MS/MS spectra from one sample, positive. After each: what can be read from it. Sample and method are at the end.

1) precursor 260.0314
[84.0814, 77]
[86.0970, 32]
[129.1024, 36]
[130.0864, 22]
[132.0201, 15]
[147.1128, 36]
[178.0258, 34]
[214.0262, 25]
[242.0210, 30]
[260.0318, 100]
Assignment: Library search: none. No formula scored well. Precursor loses H2O to 242.0210, CH2O2 to 214.0262. Low-mass fragments fit 84.0814 C5H10N+. Eluted at 0.4 min.

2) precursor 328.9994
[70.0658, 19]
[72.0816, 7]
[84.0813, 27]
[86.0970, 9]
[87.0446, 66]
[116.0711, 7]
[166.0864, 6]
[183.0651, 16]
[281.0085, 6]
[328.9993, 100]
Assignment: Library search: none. No formula scored well. Low-mass fragments fit 116.0711 C5H10NO2+, 87.0446 C4H7O2+, 86.0970 C5H12N+, 84.0813 C5H10N+, 72.0816 C4H10N+, 70.0658 C4H8N+. Eluted at 0.5 min.

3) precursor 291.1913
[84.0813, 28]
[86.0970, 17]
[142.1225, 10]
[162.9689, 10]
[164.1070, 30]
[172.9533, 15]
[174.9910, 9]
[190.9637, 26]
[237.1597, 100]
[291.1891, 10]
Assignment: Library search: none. Candidate ion formulas, none certain: C13H27N2O5+, score 0.30. Precursor loses 3 H2O to 237.1597. Low-mass fragments fit 86.0970 C5H12N+, 84.0813 C5H10N+. Eluted at 0.4 min.

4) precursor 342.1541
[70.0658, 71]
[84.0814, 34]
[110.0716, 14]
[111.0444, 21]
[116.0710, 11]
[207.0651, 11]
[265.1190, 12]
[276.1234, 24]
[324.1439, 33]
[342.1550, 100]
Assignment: Tentative composition C16H24NO7+. A better scan would help confirm this. Eluted at 0.4 min.
Peaks:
  70.0658 = C4H8N+
  84.0814 = C5H10N+
  111.0444 = C6H7O2+
  116.0710 = C5H10NO2+
  207.0651 = C11H11O4+
  276.1234 = C15H18NO4+
  324.1439 = C16H22NO6+
  342.1550 = C16H24NO7+ (precursor)

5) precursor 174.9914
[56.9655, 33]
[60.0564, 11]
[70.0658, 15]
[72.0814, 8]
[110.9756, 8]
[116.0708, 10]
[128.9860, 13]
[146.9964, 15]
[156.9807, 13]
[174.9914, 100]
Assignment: Probably not a sample metabolite as such: calcium adduct ion, CaC4H7O5+. Eluted at 0.4 min.

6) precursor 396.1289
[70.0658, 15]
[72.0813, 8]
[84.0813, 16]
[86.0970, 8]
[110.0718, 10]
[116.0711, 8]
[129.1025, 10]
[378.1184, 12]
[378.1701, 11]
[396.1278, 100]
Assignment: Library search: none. No formula scored well. Precursor loses H2O to 378.1184. Low-mass fragments fit 129.1025 C6H13N2O+, 116.0711 C5H10NO2+, 86.0970 C5H12N+, 84.0813 C5H10N+, 72.0813 C4H10N+, 70.0658 C4H8N+. Eluted at 0.5 min.

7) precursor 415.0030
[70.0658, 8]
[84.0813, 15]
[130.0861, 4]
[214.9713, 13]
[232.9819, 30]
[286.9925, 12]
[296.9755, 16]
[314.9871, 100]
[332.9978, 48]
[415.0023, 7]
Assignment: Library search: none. Candidate ion formulas, none certain: C17H12BrN4O4+, score 0.12. Low-mass fragments fit 84.0813 C5H10N+, 70.0658 C4H8N+. Eluted at 0.4 min.

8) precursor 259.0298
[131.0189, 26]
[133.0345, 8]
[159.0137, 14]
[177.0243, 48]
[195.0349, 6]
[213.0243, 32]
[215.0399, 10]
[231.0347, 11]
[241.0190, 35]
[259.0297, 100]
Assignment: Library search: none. Candidate ion formulas, none certain: C9H12N2O3PS+, score 0.13. Precursor loses H2O to 241.0190, CO to 231.0347, CO2 to 215.0399, CH2O2 to 213.0243. Eluted at 0.4 min.

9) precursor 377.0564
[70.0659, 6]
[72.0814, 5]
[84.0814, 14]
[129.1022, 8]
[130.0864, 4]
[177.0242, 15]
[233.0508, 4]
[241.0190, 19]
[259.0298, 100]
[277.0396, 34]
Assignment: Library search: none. No formula scored well. Low-mass fragments fit 84.0814 C5H10N+, 72.0814 C4H10N+, 70.0659 C4H8N+. Eluted at 0.4 min.

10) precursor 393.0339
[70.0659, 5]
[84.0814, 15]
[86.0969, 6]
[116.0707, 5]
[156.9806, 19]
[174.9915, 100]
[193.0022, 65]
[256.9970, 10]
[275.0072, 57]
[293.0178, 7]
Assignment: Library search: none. Candidate ion formulas, none certain: C11H13N4O10S+, score 0.30. Low-mass fragments fit 86.0969 C5H12N+, 84.0814 C5H10N+, 70.0659 C4H8N+. Eluted at 0.4 min.

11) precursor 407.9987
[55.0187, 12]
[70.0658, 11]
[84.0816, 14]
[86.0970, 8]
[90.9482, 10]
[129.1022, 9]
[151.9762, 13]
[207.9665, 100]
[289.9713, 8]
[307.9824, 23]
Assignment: Likely inorganic or metal-containing ion. Eluted at 0.4 min.

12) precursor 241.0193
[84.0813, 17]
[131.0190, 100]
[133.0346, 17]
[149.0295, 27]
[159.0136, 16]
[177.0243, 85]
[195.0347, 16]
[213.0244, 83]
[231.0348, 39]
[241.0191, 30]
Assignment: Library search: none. No formula scored well. Precursor loses CO to 213.0244. Eluted at 0.4 min.

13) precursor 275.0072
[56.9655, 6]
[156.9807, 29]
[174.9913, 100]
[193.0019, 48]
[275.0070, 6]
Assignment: Likely metal adduct ion. Eluted at 0.4 min.

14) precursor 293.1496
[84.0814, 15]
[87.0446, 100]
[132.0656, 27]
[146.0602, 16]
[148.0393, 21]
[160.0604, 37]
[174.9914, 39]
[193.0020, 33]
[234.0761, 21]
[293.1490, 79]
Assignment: Tentative composition C15H21N2O4+. This ion alone may not settle the call. Eluted at 0.4 min.
Peaks:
  84.0814 = C5H10N+
  87.0446 = C4H7O2+
  132.0656 = C5H10NO3+
  146.0602 = C9H8NO+
  148.0393 = C8H6NO2+
  160.0604 = C6H10NO4+
  234.0761 = C12H12NO4+
  293.1490 = C15H21N2O4+ (precursor)

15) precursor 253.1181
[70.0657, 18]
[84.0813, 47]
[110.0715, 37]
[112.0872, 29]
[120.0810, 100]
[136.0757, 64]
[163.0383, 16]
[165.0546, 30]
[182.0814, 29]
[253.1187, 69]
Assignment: [M+H]+ of C12H16N2O4; a weak lead is CC(N)C(=O)NC(Cc1ccc(O)cc1)C(=O)O or something close to it. Eluted at 0.5 min.
Ranked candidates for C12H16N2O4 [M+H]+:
  0.30 CC(N)C(=O)NC(Cc1ccc(O)cc1)C(=O)O
  0.12 H-Beta-Ala-Tyr-OH, NCCC(=O)NC(Cc1ccc(O)cc1)C(=O)O
  0.05 CNCC(=O)NC(Cc1ccc(O)cc1)C(=O)O
  0.53 not listed
Peaks:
  70.0657 = C4H8N+
  84.0813 = C5H10N+
  120.0810 = C8H10N+
  136.0757 = C8H10NO+
  163.0383 = C9H7O3+
  165.0546 = C9H9O3+
  182.0814 = C9H12NO3+
  253.1187 = C12H17N2O4+ (precursor)

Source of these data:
Organism: Homo sapiens
Acquired on: Q Exactive
Study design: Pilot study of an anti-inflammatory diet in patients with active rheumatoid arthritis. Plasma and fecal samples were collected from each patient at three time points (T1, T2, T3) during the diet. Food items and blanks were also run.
This injection: method: C18 reverse phase, ESI positive, Q Exactive; clinical group: rheumatoid arthritis; material: feces; extract: methanol-water (1:1); time: visit T2; treatment: anti-inflammatory diet
Title: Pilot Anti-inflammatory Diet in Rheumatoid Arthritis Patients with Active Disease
Tags: rheumatoid arthritis, diet
